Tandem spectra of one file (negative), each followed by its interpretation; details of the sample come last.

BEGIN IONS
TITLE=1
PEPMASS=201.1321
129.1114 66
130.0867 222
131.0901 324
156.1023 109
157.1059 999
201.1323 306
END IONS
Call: Composition C10H18NO3-; not identified further. What was isolated is the M+1 isotope of that ion. The spectrum may be mixed. RT = 0.5 min Energy setting: 57.

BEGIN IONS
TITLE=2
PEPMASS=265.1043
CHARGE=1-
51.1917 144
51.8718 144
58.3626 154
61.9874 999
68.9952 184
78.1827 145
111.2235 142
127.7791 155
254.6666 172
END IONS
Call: Best ion formula, uncertain: C9H17N2O7-. Some main peaks are unassigned, so the spectrum may be mixed. RT = 0.7 min Energy setting: 57.

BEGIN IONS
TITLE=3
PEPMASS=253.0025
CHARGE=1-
61.0918 46
69.8813 46
70.0723 47
79.9564 346
80.9643 470 HO3S-
96.9594 116 HO4S-
97.0287 227 C5H5O2-
129.0553 363 C6H9O3-
192.9809 185 C5H5O6S- (C2H4O2 lost)
216.2089 52
253.0025 999 precursor
END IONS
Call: Best ion formula, uncertain: C7H9O8S-. Estimated probability 0.83. RT = 0.8 min Energy setting: 57.

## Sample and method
MS platform: Thermo Q Exactive HF hybrid Orbitrap
Medium: Brain Heart Infusion
Material: bacterial growth medium
Run type: medium control
Dose: 20 µM
Sample metadata: factor: Ethambutol; chromatography: HILIC; ACQUITY UPLC BEH Amide (150 x 2.1mm,1.7um)
Dataset: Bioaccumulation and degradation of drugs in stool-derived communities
